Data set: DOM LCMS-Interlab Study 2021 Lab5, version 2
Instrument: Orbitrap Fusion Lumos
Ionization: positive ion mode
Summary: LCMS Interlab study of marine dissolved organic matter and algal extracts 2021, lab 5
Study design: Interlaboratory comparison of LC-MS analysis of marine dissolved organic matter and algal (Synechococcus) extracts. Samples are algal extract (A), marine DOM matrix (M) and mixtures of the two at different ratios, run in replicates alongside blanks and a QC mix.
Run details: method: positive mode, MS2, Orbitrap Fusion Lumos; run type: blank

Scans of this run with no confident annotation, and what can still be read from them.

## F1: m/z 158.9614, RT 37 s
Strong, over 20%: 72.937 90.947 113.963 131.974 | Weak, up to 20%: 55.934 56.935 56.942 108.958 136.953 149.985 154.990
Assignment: Reads as inorganic or metal-containing ion. (p = 0.80)

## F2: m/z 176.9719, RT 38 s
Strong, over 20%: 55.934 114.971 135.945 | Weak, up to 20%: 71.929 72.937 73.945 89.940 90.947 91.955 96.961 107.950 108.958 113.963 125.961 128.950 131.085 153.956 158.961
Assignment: Reads as inorganic or metal-containing ion. (p = 0.80)

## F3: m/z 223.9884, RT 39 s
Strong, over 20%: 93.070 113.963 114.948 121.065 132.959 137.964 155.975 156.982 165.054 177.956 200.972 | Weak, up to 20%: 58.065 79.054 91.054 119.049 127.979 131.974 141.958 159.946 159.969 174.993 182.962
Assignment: Reads as inorganic or metal-containing ion. (p = 0.80)

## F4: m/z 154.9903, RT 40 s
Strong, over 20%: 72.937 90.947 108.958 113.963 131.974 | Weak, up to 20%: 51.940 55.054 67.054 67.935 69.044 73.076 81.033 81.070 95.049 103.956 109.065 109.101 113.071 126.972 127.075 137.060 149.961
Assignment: Reads as inorganic or metal-containing ion. (p = 0.80)

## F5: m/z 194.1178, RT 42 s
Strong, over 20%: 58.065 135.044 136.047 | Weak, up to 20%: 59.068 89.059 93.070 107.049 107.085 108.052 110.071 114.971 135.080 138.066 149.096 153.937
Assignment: Likely formula C11H15NO2 ([M+H]+, ion C11H16NO2+). Much of the strong signal is not assigned to this ion.

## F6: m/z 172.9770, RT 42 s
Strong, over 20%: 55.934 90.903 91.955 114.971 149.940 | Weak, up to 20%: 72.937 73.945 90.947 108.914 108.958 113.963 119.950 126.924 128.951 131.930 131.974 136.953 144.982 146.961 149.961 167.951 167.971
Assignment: Reads as inorganic or metal-containing ion. (p = 0.80)

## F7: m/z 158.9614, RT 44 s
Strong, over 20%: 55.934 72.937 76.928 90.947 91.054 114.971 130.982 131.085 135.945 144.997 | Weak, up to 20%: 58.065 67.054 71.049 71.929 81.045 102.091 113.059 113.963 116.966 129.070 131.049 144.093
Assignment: Reads as inorganic or metal-containing ion. This scan alone may not settle the call. (p = 0.78)

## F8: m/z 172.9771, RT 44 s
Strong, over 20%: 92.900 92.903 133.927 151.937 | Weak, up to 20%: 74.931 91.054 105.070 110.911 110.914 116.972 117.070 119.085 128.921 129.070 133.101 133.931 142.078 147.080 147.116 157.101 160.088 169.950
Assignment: Reads as inorganic or metal-containing ion. (p = 0.80)

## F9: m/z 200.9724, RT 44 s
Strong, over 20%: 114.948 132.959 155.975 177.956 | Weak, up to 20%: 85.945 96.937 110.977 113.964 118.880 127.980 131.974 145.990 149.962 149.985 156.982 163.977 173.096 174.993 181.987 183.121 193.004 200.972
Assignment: Reads as inorganic or metal-containing ion. (p = 0.80)

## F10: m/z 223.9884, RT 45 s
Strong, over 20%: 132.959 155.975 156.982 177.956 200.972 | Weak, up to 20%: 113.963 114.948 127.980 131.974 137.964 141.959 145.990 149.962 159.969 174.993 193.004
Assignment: Reads as inorganic or metal-containing ion. (p = 0.80)

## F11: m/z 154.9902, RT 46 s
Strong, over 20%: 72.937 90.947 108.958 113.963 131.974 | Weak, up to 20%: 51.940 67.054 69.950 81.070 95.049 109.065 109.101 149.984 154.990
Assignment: Reads as inorganic or metal-containing ion. (p = 0.80)

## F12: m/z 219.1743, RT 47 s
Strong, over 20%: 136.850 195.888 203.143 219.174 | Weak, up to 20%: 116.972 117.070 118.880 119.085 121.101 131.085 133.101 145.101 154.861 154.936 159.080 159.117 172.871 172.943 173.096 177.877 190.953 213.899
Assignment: Best ion formula, uncertain: C15H23O+. Much of the strong signal is not assigned to this ion.

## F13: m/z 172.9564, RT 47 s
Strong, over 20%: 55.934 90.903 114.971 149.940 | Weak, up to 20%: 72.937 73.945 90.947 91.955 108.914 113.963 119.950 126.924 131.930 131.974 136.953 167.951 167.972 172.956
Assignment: Reads as inorganic or metal-containing ion. (p = 0.80)

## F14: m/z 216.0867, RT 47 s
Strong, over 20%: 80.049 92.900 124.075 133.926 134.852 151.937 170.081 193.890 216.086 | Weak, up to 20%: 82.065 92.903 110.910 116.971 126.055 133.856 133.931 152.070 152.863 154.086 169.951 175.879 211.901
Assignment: Likely formula C9H13NO5 ([M+H]+, ion C9H14NO5+). Much of the strong signal is not assigned to this ion.

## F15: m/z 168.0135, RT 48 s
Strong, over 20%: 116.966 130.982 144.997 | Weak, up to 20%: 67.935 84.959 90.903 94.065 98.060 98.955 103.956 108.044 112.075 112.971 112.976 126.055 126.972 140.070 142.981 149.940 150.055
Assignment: Formula: undetermined. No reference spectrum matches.

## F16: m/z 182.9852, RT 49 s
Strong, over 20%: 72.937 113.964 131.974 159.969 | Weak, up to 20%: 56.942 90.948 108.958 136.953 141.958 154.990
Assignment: Reads as inorganic or metal-containing ion. (p = 0.80)

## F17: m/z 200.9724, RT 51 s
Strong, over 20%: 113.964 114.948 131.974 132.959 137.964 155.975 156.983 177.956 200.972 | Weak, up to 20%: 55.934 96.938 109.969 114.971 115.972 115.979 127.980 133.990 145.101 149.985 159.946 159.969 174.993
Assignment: Reads as inorganic or metal-containing ion. (p = 0.80)

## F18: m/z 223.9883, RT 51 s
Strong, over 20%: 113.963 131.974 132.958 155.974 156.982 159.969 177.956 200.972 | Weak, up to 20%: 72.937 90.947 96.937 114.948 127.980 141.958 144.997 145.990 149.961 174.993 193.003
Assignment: Reads as inorganic or metal-containing ion. (p = 0.80)

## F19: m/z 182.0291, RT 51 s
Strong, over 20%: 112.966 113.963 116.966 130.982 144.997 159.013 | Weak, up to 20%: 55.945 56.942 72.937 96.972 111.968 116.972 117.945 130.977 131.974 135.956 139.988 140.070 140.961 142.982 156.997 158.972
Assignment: Reads as inorganic or metal-containing ion. (p = 0.80)

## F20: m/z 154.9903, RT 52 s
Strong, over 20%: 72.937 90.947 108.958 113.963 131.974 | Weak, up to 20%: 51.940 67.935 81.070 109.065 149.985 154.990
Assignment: Reads as inorganic or metal-containing ion. (p = 0.80)

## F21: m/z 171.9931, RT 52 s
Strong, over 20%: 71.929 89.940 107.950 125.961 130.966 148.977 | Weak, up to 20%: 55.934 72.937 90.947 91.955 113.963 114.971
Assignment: Reads as inorganic or metal-containing ion. (p = 0.80)

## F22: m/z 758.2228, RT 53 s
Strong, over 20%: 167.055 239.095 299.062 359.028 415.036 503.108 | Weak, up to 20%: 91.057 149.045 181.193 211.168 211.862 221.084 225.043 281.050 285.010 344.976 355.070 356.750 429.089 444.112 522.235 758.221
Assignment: Reads as siloxane background ion. (p = 0.95)
